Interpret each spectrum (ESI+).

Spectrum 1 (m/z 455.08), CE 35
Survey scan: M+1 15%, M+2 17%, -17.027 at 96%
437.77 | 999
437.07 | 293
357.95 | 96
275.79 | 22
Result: Likely inorganic or metal-containing ion. tR 9.5 min.

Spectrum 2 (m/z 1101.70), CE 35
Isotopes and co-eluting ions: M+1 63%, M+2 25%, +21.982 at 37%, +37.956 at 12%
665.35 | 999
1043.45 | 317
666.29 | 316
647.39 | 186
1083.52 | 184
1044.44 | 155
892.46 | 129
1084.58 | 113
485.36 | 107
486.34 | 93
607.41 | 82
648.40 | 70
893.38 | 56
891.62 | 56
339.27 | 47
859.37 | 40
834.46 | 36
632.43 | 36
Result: [M+H]+ of C60H92N8O11; a weak lead is Aureobasidin A, CCC(C)C1NC(=O)C2CCCN2C(=O)C(Cc2ccccc2)N(C)C(=O)C(Cc2ccccc2)NC(=O)C(C(C)C)N(C)C(=O)C(C(C)CC)OC(=O)C(C(C)(C)O)N(C)C(=O)C(CC(C)C)NC(=O)C(C(C)C)N(C)C1=O or something close to it. A better scan would help confirm this. tR 4.5 min.
Chance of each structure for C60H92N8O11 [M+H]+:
Aureobasidin A, CCC(C)C1NC(=O)C2CCCN2C(=O)C(Cc2ccccc2)N(C)C(=O)C(Cc2ccccc2)NC(=O)C(C(C)C)N(C)C(=O)C(C(C)CC)OC(=O)C(C(C)(C)O)N(C)C(=O)C(CC(C)C)NC(=O)C(C(C)C)N(C)C1=O 0.52
CCC(C)C1OC(=O)C(C(C)(C)O)N(C)C(=O)C(CC(C)C)NC(=O)C(C(C)C)N(C)C(=O)C(CC(C)C)NC(=O)C2CCCN2C(=O)C(Cc2ccccc2)N(C)C(=O)C(Cc2ccccc2)NC(=O)C(C(C)C)N(C)C1=O 0.04
CCC(C)C1N=C(O)C2CCCN2C(=O)C(C(O)c2ccccc2)N(C)C(=O)C(Cc2ccccc2)N=C(O)C(C(C)C)N(C)C(=O)C(C(C)CC)OC(=O)C(C(C)C)N(C)C(=O)C(CC(C)C)N=C(O)C(C(C)C)N(C)C1=O 0.04
something else 0.40

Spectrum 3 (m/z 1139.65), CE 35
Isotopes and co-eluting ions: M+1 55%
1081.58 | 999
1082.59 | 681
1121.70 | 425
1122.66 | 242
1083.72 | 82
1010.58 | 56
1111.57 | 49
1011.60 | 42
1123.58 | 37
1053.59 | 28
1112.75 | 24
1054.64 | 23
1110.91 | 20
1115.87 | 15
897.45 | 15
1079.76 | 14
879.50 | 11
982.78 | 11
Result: [M+K]+ of C60H92N8O11; probably Aureobasidin A, CCC(C)C1NC(=O)C2CCCN2C(=O)C(Cc2ccccc2)N(C)C(=O)C(Cc2ccccc2)NC(=O)C(C(C)C)N(C)C(=O)C(C(C)CC)OC(=O)C(C(C)(C)O)N(C)C(=O)C(CC(C)C)NC(=O)C(C(C)C)N(C)C1=O or a near isomer. This ion alone may not settle the call. tR 4.5 min.

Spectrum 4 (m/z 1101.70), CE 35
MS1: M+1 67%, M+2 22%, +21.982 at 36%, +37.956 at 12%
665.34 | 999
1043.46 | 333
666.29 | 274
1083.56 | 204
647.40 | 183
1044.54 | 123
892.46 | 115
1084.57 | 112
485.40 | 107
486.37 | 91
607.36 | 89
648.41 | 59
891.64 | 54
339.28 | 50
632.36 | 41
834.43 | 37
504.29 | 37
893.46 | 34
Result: [M+H]+ of C60H92N8O11; a weak lead is Aureobasidin A, CCC(C)C1NC(=O)C2CCCN2C(=O)C(Cc2ccccc2)N(C)C(=O)C(Cc2ccccc2)NC(=O)C(C(C)C)N(C)C(=O)C(C(C)CC)OC(=O)C(C(C)(C)O)N(C)C(=O)C(CC(C)C)NC(=O)C(C(C)C)N(C)C1=O or something close to it. A better scan would help confirm this. tR 4.7 min.
Chance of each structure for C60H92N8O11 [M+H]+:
Aureobasidin A, CCC(C)C1NC(=O)C2CCCN2C(=O)C(Cc2ccccc2)N(C)C(=O)C(Cc2ccccc2)NC(=O)C(C(C)C)N(C)C(=O)C(C(C)CC)OC(=O)C(C(C)(C)O)N(C)C(=O)C(CC(C)C)NC(=O)C(C(C)C)N(C)C1=O 0.52
CCC(C)C1OC(=O)C(C(C)(C)O)N(C)C(=O)C(CC(C)C)NC(=O)C(C(C)C)N(C)C(=O)C(CC(C)C)NC(=O)C2CCCN2C(=O)C(Cc2ccccc2)N(C)C(=O)C(Cc2ccccc2)NC(=O)C(C(C)C)N(C)C1=O 0.04
CCC(C)C1N=C(O)C2CCCN2C(=O)C(C(O)c2ccccc2)N(C)C(=O)C(Cc2ccccc2)N=C(O)C(C(C)C)N(C)C(=O)C(C(C)CC)OC(=O)C(C(C)C)N(C)C(=O)C(CC(C)C)N=C(O)C(C(C)C)N(C)C1=O 0.04
something else 0.40

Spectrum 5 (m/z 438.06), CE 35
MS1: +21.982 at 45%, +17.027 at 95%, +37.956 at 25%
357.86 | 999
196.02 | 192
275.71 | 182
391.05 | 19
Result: Likely inorganic or metal-containing ion. tR 9.5 min.

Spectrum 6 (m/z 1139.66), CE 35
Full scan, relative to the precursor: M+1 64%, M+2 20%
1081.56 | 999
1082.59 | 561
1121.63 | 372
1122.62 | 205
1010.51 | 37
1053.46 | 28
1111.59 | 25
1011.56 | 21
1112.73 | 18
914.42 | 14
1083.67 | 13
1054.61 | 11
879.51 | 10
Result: Best ion formula, uncertain: C60H92KN8O11+. This ion alone may not settle the call. tR 4.7 min.

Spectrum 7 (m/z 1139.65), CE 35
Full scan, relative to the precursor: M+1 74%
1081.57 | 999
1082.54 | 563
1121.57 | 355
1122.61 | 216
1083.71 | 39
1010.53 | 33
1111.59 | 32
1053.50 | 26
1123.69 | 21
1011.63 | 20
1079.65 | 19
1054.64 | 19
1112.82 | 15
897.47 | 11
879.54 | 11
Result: Best ion formula, uncertain: C60H92KN8O11+. This ion alone may not settle the call. tR 4.6 min.

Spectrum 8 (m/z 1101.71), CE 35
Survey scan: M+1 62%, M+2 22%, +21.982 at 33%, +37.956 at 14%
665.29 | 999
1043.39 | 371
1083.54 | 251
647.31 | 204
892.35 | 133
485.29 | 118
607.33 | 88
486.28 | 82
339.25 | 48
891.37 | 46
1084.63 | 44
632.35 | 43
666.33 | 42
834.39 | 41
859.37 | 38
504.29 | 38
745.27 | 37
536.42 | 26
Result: [M+H]+ of C60H92N8O11; a weak lead is Aureobasidin A, CCC(C)C1NC(=O)C2CCCN2C(=O)C(Cc2ccccc2)N(C)C(=O)C(Cc2ccccc2)NC(=O)C(C(C)C)N(C)C(=O)C(C(C)CC)OC(=O)C(C(C)(C)O)N(C)C(=O)C(CC(C)C)NC(=O)C(C(C)C)N(C)C1=O or something close to it. A better scan would help confirm this. tR 4.6 min.
Chance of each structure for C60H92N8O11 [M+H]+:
Aureobasidin A, CCC(C)C1NC(=O)C2CCCN2C(=O)C(Cc2ccccc2)N(C)C(=O)C(Cc2ccccc2)NC(=O)C(C(C)C)N(C)C(=O)C(C(C)CC)OC(=O)C(C(C)(C)O)N(C)C(=O)C(CC(C)C)NC(=O)C(C(C)C)N(C)C1=O 0.52
CCC(C)C1OC(=O)C(C(C)(C)O)N(C)C(=O)C(CC(C)C)NC(=O)C(C(C)C)N(C)C(=O)C(CC(C)C)NC(=O)C2CCCN2C(=O)C(Cc2ccccc2)N(C)C(=O)C(Cc2ccccc2)NC(=O)C(C(C)C)N(C)C1=O 0.04
CCC(C)C1N=C(O)C2CCCN2C(=O)C(C(O)c2ccccc2)N(C)C(=O)C(Cc2ccccc2)N=C(O)C(C(C)C)N(C)C(=O)C(C(C)CC)OC(=O)C(C(C)C)N(C)C(=O)C(CC(C)C)N=C(O)C(C(C)C)N(C)C1=O 0.04
something else 0.40

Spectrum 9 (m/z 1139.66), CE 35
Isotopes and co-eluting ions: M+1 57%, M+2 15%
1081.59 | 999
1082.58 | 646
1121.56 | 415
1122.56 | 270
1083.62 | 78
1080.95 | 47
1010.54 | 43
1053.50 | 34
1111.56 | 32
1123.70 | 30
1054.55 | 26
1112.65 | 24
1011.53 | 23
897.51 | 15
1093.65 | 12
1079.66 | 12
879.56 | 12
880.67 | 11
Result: [M+K]+ of C60H92N8O11; a weak lead is Aureobasidin A, CCC(C)C1NC(=O)C2CCCN2C(=O)C(Cc2ccccc2)N(C)C(=O)C(Cc2ccccc2)NC(=O)C(C(C)C)N(C)C(=O)C(C(C)CC)OC(=O)C(C(C)(C)O)N(C)C(=O)C(CC(C)C)NC(=O)C(C(C)C)N(C)C1=O or something close to it. This ion alone may not settle the call. tR 4.5 min.

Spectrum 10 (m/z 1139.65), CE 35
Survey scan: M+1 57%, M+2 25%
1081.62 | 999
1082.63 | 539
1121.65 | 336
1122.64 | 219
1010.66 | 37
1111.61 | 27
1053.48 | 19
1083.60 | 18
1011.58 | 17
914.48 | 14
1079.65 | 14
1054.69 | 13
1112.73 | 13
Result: [M+K]+ of C60H92N8O11; probably Aureobasidin A, CCC(C)C1NC(=O)C2CCCN2C(=O)C(Cc2ccccc2)N(C)C(=O)C(Cc2ccccc2)NC(=O)C(C(C)C)N(C)C(=O)C(C(C)CC)OC(=O)C(C(C)(C)O)N(C)C(=O)C(CC(C)C)NC(=O)C(C(C)C)N(C)C1=O or a near isomer. This ion alone may not settle the call. tR 4.7 min.

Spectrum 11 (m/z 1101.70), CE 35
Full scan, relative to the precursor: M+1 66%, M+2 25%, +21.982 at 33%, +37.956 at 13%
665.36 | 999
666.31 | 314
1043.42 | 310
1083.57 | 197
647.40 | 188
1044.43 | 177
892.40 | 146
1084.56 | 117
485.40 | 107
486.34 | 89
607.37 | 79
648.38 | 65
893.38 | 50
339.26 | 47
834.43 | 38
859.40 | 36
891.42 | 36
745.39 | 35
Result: [M+H]+ of C60H92N8O11; a weak lead is Aureobasidin A, CCC(C)C1NC(=O)C2CCCN2C(=O)C(Cc2ccccc2)N(C)C(=O)C(Cc2ccccc2)NC(=O)C(C(C)C)N(C)C(=O)C(C(C)CC)OC(=O)C(C(C)(C)O)N(C)C(=O)C(CC(C)C)NC(=O)C(C(C)C)N(C)C1=O or something close to it. A better scan would help confirm this. tR 4.7 min.
Chance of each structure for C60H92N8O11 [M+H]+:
Aureobasidin A, CCC(C)C1NC(=O)C2CCCN2C(=O)C(Cc2ccccc2)N(C)C(=O)C(Cc2ccccc2)NC(=O)C(C(C)C)N(C)C(=O)C(C(C)CC)OC(=O)C(C(C)(C)O)N(C)C(=O)C(CC(C)C)NC(=O)C(C(C)C)N(C)C1=O 0.52
CCC(C)C1OC(=O)C(C(C)(C)O)N(C)C(=O)C(CC(C)C)NC(=O)C(C(C)C)N(C)C(=O)C(CC(C)C)NC(=O)C2CCCN2C(=O)C(Cc2ccccc2)N(C)C(=O)C(Cc2ccccc2)NC(=O)C(C(C)C)N(C)C1=O 0.04
CCC(C)C1N=C(O)C2CCCN2C(=O)C(C(O)c2ccccc2)N(C)C(=O)C(Cc2ccccc2)N=C(O)C(C(C)C)N(C)C(=O)C(C(C)CC)OC(=O)C(C(C)C)N(C)C(=O)C(CC(C)C)N=C(O)C(C(C)C)N(C)C1=O 0.04
something else 0.40

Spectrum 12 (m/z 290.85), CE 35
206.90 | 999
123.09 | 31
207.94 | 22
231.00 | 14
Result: Likely inorganic or metal-containing ion. tR 5.2 min.

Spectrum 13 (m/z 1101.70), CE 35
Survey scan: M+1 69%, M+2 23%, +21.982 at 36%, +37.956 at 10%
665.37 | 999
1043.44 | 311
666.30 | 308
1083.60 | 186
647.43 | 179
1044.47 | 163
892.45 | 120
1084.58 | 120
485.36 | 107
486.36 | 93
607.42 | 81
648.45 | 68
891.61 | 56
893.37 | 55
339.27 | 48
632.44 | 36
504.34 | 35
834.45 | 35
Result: [M+H]+ of C60H92N8O11; a weak lead is Aureobasidin A, CCC(C)C1NC(=O)C2CCCN2C(=O)C(Cc2ccccc2)N(C)C(=O)C(Cc2ccccc2)NC(=O)C(C(C)C)N(C)C(=O)C(C(C)CC)OC(=O)C(C(C)(C)O)N(C)C(=O)C(CC(C)C)NC(=O)C(C(C)C)N(C)C1=O or something close to it. A better scan would help confirm this. tR 4.6 min.
Chance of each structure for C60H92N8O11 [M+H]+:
Aureobasidin A, CCC(C)C1NC(=O)C2CCCN2C(=O)C(Cc2ccccc2)N(C)C(=O)C(Cc2ccccc2)NC(=O)C(C(C)C)N(C)C(=O)C(C(C)CC)OC(=O)C(C(C)(C)O)N(C)C(=O)C(CC(C)C)NC(=O)C(C(C)C)N(C)C1=O 0.52
CCC(C)C1OC(=O)C(C(C)(C)O)N(C)C(=O)C(CC(C)C)NC(=O)C(C(C)C)N(C)C(=O)C(CC(C)C)NC(=O)C2CCCN2C(=O)C(Cc2ccccc2)N(C)C(=O)C(Cc2ccccc2)NC(=O)C(C(C)C)N(C)C1=O 0.04
CCC(C)C1N=C(O)C2CCCN2C(=O)C(C(O)c2ccccc2)N(C)C(=O)C(Cc2ccccc2)N=C(O)C(C(C)C)N(C)C(=O)C(C(C)CC)OC(=O)C(C(C)C)N(C)C(=O)C(CC(C)C)N=C(O)C(C(C)C)N(C)C1=O 0.04
something else 0.40

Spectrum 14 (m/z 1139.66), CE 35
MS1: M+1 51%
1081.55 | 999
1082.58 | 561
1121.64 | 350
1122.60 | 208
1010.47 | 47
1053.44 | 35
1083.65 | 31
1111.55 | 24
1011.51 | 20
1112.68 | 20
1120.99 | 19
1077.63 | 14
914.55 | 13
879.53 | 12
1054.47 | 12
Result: Best ion formula, uncertain: C60H92KN8O11+. This ion alone may not settle the call. tR 4.6 min.

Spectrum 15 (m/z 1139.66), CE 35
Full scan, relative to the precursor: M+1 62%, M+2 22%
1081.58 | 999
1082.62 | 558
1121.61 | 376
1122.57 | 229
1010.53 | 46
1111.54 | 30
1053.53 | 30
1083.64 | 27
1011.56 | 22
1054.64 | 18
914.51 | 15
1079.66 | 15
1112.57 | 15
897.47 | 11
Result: [M+K]+ of C60H92N8O11; a weak lead is Aureobasidin A, CCC(C)C1NC(=O)C2CCCN2C(=O)C(Cc2ccccc2)N(C)C(=O)C(Cc2ccccc2)NC(=O)C(C(C)C)N(C)C(=O)C(C(C)CC)OC(=O)C(C(C)(C)O)N(C)C(=O)C(CC(C)C)NC(=O)C(C(C)C)N(C)C1=O or something close to it. This ion alone may not settle the call. tR 4.5 min.

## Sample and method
Listed for the study as a whole: Arabidopsis thaliana, blank sample
Mass spectrometer: LTQ-FT (Thermo Fisher Scientific)
This injection: genotype: wild-type; organism: Arabidopsis thaliana; ecotype: Col-0
Project: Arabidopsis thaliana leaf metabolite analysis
